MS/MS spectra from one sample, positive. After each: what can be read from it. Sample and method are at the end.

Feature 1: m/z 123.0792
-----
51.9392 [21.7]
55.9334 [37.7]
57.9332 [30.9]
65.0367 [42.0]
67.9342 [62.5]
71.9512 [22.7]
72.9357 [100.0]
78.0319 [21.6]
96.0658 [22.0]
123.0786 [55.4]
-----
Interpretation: Ion C8H11O+, likely [M+H]+ of C8H10O; structure open. Some main peaks are unassigned, so the spectrum may be mixed. Retention time: 26.9 min.

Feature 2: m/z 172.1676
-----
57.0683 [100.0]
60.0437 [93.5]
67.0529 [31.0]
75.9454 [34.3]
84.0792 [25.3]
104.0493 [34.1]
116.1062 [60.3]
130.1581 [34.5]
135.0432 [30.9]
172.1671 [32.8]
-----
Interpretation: Ion C10H22NO+, likely [M+H]+ of C10H21NO; structure open. (p = 0.74). Retention time: 27.1 min.
Annotated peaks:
  57.0683 C4H9+
  60.0437 C2H6NO+
  67.0529 C5H7+
  84.0792 C5H10N+ (C5H12O lost)
  116.1062 C6H14NO+ (C4H8 lost)
  130.1581 C8H20N+ (C2H2O lost)
  172.1671 C10H22NO+ (precursor)

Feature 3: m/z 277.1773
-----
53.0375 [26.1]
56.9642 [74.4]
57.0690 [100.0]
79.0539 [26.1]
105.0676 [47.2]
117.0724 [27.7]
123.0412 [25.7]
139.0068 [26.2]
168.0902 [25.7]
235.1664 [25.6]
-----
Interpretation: Tentative composition C17H25O3+. Some main peaks are unassigned, so the spectrum may be mixed. Retention time: 27.2 min.

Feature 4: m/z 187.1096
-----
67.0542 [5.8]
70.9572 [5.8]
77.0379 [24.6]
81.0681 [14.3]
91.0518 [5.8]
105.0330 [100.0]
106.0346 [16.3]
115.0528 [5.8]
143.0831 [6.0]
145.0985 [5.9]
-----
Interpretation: Ion formula C13H15O+; adduct and structure open. This scan alone may not settle the call. (p = 0.96). Retention time: 27.2 min.
Annotated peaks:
  67.0542 C5H7+
  77.0379 C6H5+
  105.0330 C7H5O+ (C6H10 lost)
  115.0528 C9H7+ (C4H8O lost)

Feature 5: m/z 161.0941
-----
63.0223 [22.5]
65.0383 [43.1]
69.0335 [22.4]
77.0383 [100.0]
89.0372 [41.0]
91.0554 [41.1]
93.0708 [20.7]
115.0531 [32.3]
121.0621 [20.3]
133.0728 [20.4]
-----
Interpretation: Tentative composition C11H13O+. (p = 0.56). Retention time: 27.2 min.
Annotated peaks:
  63.0223 C5H3+ (C6H10O lost)
  65.0383 C5H5+ (C6H8O lost)
  69.0335 C4H5O+ (C7H8 lost)
  77.0383 C6H5+ (C5H8O lost)
  89.0372 C7H5+ (C4H8O lost)
  115.0531 C9H7+ (C2H6O lost)

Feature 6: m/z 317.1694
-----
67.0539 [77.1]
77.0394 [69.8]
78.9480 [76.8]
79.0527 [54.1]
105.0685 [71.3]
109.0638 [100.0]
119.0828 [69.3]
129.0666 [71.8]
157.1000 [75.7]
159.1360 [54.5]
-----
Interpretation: Tentative composition C17H26NaO4+. (p = 0.58). Retention time: 27.3 min.
Annotated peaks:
  67.0539 C5H7+
  79.0527 C6H7+
  105.0685 C8H9+
  109.0638 C7H9O+
  157.1000 C12H13+
  159.1360 C9H19O2+

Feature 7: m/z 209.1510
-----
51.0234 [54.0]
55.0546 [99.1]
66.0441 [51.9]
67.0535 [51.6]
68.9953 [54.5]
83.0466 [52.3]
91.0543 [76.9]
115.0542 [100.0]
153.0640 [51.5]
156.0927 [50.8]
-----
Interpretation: Tentative composition C13H21O2+. Some main peaks are unassigned, so the spectrum may be mixed. Retention time: 27.4 min.

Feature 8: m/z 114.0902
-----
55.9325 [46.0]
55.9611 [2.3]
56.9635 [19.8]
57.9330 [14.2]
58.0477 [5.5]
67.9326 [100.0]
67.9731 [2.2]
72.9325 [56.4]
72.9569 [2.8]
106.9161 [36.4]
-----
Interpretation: Tentative composition C6H12NO+. This scan alone may not settle the call. Some main peaks are unassigned, so the spectrum may be mixed. Retention time: 27.5 min.

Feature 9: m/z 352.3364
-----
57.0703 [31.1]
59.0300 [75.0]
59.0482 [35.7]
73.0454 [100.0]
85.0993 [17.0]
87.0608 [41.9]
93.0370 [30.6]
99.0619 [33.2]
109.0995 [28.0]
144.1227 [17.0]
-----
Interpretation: Low-mass fragments fit 144.1227 C5H14N5+, 109.0995 C8H13+, 59.0482 C3H7O+, 57.0703 C4H9+. No formula scored well. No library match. Retention time: 27.6 min.

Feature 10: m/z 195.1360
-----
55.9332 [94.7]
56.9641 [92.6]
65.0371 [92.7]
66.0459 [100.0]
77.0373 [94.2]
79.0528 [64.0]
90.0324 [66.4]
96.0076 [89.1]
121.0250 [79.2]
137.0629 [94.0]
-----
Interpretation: Tentative composition C12H19O2+. Some main peaks are unassigned, so the spectrum may be mixed. Retention time: 27.7 min.

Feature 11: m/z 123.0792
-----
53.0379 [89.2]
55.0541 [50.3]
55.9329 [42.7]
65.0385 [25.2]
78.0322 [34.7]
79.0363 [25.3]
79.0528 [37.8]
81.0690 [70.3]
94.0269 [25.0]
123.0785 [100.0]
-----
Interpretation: Ion formula C8H11O+; adduct and structure open. Retention time: 27.8 min.

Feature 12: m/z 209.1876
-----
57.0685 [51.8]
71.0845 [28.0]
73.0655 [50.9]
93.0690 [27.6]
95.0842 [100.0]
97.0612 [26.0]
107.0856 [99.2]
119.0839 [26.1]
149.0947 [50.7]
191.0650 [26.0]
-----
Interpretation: Tentative composition C14H25O+. Retention time: 28.0 min.

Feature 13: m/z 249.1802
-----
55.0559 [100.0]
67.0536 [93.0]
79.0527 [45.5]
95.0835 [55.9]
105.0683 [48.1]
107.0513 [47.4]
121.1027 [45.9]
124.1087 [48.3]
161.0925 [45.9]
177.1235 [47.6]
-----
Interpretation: Tentative composition C14H26NaO2+. Some main peaks are unassigned, so the spectrum may be mixed. Retention time: 28.0 min.

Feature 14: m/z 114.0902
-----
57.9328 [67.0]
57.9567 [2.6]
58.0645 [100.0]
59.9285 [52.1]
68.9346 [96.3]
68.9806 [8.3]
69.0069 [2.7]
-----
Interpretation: Ion C6H12NO+, likely [M+H]+ of C6H11NO; structure open. Some main peaks are unassigned, so the spectrum may be mixed. Retention time: 28.2 min.

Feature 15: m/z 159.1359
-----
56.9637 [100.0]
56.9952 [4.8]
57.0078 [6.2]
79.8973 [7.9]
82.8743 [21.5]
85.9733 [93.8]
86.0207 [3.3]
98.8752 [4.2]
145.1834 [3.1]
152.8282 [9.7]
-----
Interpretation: Tentative composition C9H19O2+. This scan alone may not settle the call. Some main peaks are unassigned, so the spectrum may be mixed. Retention time: 28.5 min.

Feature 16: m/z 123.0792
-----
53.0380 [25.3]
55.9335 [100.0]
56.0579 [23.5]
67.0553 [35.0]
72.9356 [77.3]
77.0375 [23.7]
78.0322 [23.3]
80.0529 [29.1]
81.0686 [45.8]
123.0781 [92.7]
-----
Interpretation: Ion C8H11O+, likely [M+H]+ of C8H10O; structure open. Some main peaks are unassigned, so the spectrum may be mixed. Retention time: 28.6 min.

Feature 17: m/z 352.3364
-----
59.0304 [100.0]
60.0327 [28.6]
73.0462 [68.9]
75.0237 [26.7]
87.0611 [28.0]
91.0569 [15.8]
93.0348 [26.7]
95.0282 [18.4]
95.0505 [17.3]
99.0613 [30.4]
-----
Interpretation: No formula scored well. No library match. Retention time: 28.7 min.

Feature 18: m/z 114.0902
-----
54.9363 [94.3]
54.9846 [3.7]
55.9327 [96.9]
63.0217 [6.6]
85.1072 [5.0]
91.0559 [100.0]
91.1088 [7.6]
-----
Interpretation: Tentative composition C6H12NO+. Some main peaks are unassigned, so the spectrum may be mixed. Retention time: 28.8 min.

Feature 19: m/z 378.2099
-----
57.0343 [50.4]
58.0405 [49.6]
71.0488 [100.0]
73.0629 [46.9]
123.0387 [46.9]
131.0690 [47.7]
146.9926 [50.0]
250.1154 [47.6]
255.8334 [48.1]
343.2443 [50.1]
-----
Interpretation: Tentative composition C17H32NO8+. This scan alone may not settle the call. Some main peaks are unassigned, so the spectrum may be mixed. Retention time: 28.9 min.

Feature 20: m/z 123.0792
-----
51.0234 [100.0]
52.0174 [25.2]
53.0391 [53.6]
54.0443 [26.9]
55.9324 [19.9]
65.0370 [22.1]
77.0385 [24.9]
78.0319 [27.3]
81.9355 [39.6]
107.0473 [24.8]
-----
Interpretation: Ion C8H11O+, likely [M+H]+ of C8H10O; structure open. (p = 0.85). Retention time: 29.2 min.
Annotated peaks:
  51.0234 C4H3+ (C4H8O lost)
  53.0391 C4H5+ (C4H6O lost)
  65.0370 C5H5+ (C3H6O lost)
  77.0385 C6H5+ (C2H6O lost)
  107.0473 C7H7O+ (CH4 lost)
Possible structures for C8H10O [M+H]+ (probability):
  4-Methylanisole, COc1ccc(C)cc1 (0.19)
  3-Methylanisole, COc1cccc(C)c1 (0.12)
  2,4-dimethylphenol, Cc1ccc(O)c(C)c1 (0.08)
  2-ethyl-6-methyl-3,4-didehydro-2H-pyran, CCC1C#CC=C(C)O1 (0.07)
  something else (0.54)

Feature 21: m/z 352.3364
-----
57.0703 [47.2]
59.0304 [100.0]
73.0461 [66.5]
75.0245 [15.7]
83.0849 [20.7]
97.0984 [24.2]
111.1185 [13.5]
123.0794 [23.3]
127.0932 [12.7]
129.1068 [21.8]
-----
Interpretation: Low-mass fragments fit 83.0849 C6H11+, 57.0703 C4H9+. No formula scored well. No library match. Retention time: 29.3 min.

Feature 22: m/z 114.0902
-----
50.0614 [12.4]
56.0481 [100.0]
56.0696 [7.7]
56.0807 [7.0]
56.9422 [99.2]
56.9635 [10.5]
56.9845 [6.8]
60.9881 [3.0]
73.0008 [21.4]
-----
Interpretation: Ion C6H12NO+, likely [M+H]+ of C6H11NO; structure open. Some main peaks are unassigned, so the spectrum may be mixed. Retention time: 29.7 min.

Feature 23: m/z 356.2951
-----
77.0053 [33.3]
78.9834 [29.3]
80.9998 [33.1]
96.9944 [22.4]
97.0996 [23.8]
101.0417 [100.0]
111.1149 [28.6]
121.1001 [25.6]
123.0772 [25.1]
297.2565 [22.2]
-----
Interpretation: Low-mass fragments fit 121.1001 C9H13+, 111.1149 C8H15+, 97.0996 C7H13+. No formula scored well. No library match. Retention time: 29.8 min.

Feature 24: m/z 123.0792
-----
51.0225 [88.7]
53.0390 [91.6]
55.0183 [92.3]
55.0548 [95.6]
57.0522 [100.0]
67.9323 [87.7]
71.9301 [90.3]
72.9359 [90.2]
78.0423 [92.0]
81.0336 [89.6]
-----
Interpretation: Ion C8H11O+, likely [M+H]+ of C8H10O; structure open. Some main peaks are unassigned, so the spectrum may be mixed. Retention time: 29.9 min.

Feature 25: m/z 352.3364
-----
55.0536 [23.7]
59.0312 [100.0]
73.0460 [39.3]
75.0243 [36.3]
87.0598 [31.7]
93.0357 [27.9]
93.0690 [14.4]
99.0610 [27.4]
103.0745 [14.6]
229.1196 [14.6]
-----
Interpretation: Low-mass fragments fit 93.0690 C7H9+, 55.0536 C4H7+. No formula scored well. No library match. Retention time: 30.0 min.

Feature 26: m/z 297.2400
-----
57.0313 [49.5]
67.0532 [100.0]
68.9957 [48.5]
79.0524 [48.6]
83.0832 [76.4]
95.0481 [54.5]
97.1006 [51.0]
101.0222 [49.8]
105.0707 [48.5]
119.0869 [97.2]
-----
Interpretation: Ion formula C18H33O3+; adduct and structure open. This scan alone may not settle the call. Retention time: 30.2 min.

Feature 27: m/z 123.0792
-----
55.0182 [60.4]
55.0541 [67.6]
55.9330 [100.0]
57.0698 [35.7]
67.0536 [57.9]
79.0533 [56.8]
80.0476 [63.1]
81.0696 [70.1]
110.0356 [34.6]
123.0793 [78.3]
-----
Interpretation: Ion formula C8H11O+; adduct and structure open. (p = 0.98). Retention time: 30.6 min.
Annotated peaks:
  55.0182 C3H3O+ (C5H8 lost)
  55.0541 C4H7+ (C4H4O lost)
  57.0698 C4H9+ (C4H2O lost)
  67.0536 C5H7+ (C3H4O lost)
  79.0533 C6H7+ (C2H4O lost)
  81.0696 C6H9+ (C2H2O lost)
  123.0793 C8H11O+ (precursor)

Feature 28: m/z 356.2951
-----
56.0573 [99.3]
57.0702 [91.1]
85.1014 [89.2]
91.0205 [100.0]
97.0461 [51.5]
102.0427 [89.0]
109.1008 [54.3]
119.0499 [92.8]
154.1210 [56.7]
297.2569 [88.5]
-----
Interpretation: Low-mass fragments fit 109.1008 C8H13+, 85.1014 C6H13+, 57.0702 C4H9+. No formula scored well. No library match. Retention time: 30.6 min.

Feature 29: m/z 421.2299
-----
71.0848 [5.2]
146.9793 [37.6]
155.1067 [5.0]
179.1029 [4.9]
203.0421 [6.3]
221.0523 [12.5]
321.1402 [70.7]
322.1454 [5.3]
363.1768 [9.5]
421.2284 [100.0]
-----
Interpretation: [M+Na]+ of C18H39O7P; best candidate, uncertain: Tri(butoxyethyl)phosphate, CCCCOCCOP(=O)(OCCOCCCC)OCCOCCCC. Likely class: Organic phosphoric acids and derivatives. (p = 0.62). Retention time: 30.9 min.
Annotated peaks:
  71.0848 C5H11+
  203.0421 C6H13NaO4P+
  221.0523 C6H15NaO5P+
  321.1402 C12H27NaO6P+
  421.2284 C18H39NaO7P+ (precursor)
Possible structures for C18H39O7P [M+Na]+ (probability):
  Tri(butoxyethyl)phosphate, CCCCOCCOP(=O)(OCCOCCCC)OCCOCCCC (0.71)
  something else (0.29)

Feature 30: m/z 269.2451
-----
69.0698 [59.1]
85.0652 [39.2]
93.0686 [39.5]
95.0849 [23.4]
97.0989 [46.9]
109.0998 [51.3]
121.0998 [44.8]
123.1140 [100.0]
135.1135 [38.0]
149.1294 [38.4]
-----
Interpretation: Ion formula C17H33O2+; adduct and structure open. This scan alone may not settle the call. Some main peaks are unassigned, so the spectrum may be mixed. Retention time: 31.2 min.

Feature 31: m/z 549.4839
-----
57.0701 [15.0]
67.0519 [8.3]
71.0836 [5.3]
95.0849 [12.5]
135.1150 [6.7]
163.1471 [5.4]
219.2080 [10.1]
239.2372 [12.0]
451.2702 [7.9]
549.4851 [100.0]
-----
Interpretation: Tentative composition C35H65O4+. Retention time: 32.5 min.

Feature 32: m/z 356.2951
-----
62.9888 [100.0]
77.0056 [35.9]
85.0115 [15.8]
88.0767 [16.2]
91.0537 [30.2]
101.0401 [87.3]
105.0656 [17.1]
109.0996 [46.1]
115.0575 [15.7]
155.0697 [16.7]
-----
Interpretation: Candidate ion formulas, none certain: C21H42NOS+, score 0.72. Top candidate: [M+H]+ of C21H41NOS. If C21H42NOS+: assigned ions: 115.0575 C6H11S+, 109.0996 C8H13+, 101.0401 C5H9S+, 91.0537 C7H7+, 77.0056 C2H5OS+, 62.9888 CH3OS+. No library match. Retention time: 32.7 min.

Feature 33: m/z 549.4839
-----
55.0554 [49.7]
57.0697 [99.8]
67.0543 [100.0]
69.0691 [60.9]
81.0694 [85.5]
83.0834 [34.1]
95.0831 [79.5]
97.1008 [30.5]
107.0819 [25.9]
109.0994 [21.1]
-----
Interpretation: Ion C35H65O4+, likely [M+H-H2O]+ of C35H66O5; structure open. This scan alone may not settle the call. (p = 0.90). Retention time: 33.1 min.
Annotated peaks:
  57.0697 C4H9+
  67.0543 C5H7+
  69.0691 C5H9+
  81.0694 C6H9+
  97.1008 C7H13+
  109.0994 C8H13+

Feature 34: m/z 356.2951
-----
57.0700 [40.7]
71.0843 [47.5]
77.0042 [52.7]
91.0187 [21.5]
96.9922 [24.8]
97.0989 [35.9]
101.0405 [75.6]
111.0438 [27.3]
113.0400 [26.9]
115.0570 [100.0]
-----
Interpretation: Candidate ion formulas, none certain: C21H42NOS+, score 0.59. Top candidate: [M+H]+ of C21H41NOS. If C21H42NOS+: peaks explained: 115.0570 C6H11S+, 113.0400 C6H9S+, 101.0405 C5H9S+, 77.0042 C2H5OS+, 71.0843 C5H11+, 57.0700 C4H9+. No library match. Retention time: 33.6 min.

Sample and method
Organism: Brachypodium distachyon
Acquired on: 6520 Quadrupole Time-of-Flight LC/MS
Study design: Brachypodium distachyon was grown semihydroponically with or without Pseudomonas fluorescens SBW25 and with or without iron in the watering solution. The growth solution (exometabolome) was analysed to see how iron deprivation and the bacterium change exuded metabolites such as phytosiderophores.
Material: plant growth solution
Strain: Bd21 and SBW25
Data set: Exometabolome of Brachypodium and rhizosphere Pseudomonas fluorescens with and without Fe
